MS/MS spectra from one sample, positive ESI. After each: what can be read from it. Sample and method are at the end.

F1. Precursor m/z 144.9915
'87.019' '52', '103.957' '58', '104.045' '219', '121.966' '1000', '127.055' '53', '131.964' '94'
Reads as inorganic or metal-containing ion. Estimated probability 0.80. Observed at 9.7 min.

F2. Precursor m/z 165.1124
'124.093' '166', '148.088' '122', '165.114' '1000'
Ion formula probably C8H13N4+. A better scan would help confirm this. Observed at 9.9 min.

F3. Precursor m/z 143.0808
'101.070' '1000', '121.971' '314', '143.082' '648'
Ion formula probably C6H11N2O2+. A better scan would help confirm this. Observed at 9.4 min.

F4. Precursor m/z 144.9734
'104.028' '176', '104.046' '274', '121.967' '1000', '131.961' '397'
Reads as inorganic or metal-containing ion. Estimated probability 0.80. Observed at 9.7 min.

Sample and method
Sample origin: Homo sapiens
Mass spectrometer: maXis
Preparation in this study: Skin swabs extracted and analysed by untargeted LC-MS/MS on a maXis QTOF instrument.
Clinical group: psoriasis
Material: skin swab
Title: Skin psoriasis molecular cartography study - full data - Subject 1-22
